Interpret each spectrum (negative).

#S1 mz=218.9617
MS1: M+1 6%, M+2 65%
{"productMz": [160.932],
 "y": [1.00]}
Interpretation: The ion is C8H5Cl2O3-. This scan alone may not settle the call. Much of the strong signal is not assigned to this ion. Retention 3096 s. Energy setting: 35.

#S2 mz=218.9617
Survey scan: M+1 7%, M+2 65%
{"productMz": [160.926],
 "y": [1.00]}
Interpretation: Ion formula probably C8H5Cl2O3-. Much of the strong signal is not assigned to this ion. Retention 3097 s. Energy setting: 35.

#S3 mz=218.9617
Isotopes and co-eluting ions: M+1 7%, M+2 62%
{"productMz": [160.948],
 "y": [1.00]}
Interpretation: Ion formula probably C8H5Cl2O3-. Much of the strong signal is not assigned to this ion. Retention 3099 s. Energy setting: 35.

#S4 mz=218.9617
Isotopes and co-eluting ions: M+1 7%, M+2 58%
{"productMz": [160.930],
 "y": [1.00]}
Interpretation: Ion formula probably C8H5Cl2O3-. Much of the strong signal is not assigned to this ion. Retention 3101 s. Energy setting: 35.

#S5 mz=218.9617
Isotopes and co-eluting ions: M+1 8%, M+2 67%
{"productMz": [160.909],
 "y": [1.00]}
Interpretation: Ion formula probably C8H5Cl2O3-. Much of the strong signal is not assigned to this ion. Retention 3103 s. Energy setting: 35.

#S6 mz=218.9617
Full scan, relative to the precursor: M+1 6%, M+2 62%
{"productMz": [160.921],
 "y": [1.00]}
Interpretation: Ion formula probably C8H5Cl2O3-. This scan alone may not settle the call. Much of the strong signal is not assigned to this ion. Retention 3104 s. Energy setting: 35.

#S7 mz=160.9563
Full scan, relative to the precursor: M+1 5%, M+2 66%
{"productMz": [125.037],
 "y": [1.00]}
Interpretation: Ion formula probably C6H3Cl2O-. Possibly formed in the source. Much of the strong signal is not assigned to this ion. Retention 3105 s. Energy setting: 35.

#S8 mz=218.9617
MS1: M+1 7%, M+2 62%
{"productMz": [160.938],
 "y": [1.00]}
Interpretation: Ion formula probably C8H5Cl2O3-. Much of the strong signal is not assigned to this ion. Retention 3106 s. Energy setting: 35.

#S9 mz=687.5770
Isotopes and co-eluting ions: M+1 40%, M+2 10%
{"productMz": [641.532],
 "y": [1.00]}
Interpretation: Likely inorganic or metal-containing ion. This scan alone may not settle the call. Retention 3106 s. Energy setting: 35.

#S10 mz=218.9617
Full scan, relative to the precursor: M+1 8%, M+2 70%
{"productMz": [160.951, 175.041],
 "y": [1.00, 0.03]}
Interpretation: Ion formula probably C8H5Cl2O3-. Much of the strong signal is not assigned to this ion. Retention 3108 s. Energy setting: 35.

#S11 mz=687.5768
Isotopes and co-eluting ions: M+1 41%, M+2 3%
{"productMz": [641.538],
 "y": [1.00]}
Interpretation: Likely inorganic or metal-containing ion. This scan alone may not settle the call. Retention 3108 s. Energy setting: 35.

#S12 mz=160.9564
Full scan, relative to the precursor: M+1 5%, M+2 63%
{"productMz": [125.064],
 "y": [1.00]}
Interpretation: Ion formula probably C6H3Cl2O-. Possibly formed in the source. Much of the strong signal is not assigned to this ion. Retention 3109 s. Energy setting: 35.

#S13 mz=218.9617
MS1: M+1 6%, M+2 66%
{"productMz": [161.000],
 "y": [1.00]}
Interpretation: Ion formula probably C8H5Cl2O3-. This scan alone may not settle the call. Much of the strong signal is not assigned to this ion. Retention 3110 s. Energy setting: 35.

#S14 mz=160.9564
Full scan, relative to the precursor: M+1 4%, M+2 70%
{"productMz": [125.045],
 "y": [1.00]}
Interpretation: Ion formula probably C6H3Cl2O-. Possibly formed in the source. Much of the strong signal is not assigned to this ion. Retention 3110 s. Energy setting: 35.

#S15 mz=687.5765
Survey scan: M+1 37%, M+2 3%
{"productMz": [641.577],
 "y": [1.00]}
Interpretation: Likely inorganic or metal-containing ion. This scan alone may not settle the call. Retention 3110 s. Energy setting: 35.

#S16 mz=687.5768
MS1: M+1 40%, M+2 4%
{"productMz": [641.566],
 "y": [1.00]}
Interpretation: Likely inorganic or metal-containing ion. This scan alone may not settle the call. Retention 3112 s. Energy setting: 35.

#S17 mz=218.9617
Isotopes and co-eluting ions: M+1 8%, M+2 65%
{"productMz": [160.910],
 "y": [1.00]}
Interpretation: Ion formula probably C8H5Cl2O3-. This scan alone may not settle the call. Much of the strong signal is not assigned to this ion. Retention 3112 s. Energy setting: 35.

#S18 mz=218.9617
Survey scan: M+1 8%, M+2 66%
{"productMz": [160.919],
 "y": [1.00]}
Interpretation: The ion is C8H5Cl2O3-. This scan alone may not settle the call. Much of the strong signal is not assigned to this ion. Retention 3113 s. Energy setting: 35.

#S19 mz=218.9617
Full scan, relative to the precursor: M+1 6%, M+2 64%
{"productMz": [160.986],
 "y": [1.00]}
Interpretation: Ion formula probably C8H5Cl2O3-. Much of the strong signal is not assigned to this ion. Retention 3115 s. Energy setting: 35.

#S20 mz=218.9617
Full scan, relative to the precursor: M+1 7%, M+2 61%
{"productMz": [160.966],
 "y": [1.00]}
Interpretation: Ion formula probably C8H5Cl2O3-. Much of the strong signal is not assigned to this ion. Retention 3117 s. Energy setting: 35.

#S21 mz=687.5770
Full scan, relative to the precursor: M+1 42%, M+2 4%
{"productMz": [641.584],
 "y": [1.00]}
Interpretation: Likely inorganic or metal-containing ion. This scan alone may not settle the call. Retention 3117 s. Energy setting: 35.

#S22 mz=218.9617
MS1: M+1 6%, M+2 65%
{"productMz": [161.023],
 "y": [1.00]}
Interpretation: Ion formula probably C8H5Cl2O3-. This scan alone may not settle the call. Much of the strong signal is not assigned to this ion. Retention 3119 s. Energy setting: 35.

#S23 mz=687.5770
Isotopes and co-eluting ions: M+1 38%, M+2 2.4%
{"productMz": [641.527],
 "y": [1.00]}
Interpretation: Likely inorganic or metal-containing ion. This scan alone may not settle the call. Retention 3119 s. Energy setting: 35.

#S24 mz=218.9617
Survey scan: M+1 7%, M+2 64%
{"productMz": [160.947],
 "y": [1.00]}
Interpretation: The ion is C8H5Cl2O3-. This scan alone may not settle the call. Much of the strong signal is not assigned to this ion. Retention 3121 s. Energy setting: 35.

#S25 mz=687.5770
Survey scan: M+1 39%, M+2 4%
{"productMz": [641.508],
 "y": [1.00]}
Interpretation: Likely inorganic or metal-containing ion. This scan alone may not settle the call. Retention 3121 s. Energy setting: 35.

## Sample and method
Listed for the study as a whole: Jatropha curcas, blank sample
Acquired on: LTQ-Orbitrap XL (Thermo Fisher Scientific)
Sample: organism: Jatropha curcas; dev stage: stage 3; tissue: fruit; isolate: KDRI2022_SE15_JC0003
Data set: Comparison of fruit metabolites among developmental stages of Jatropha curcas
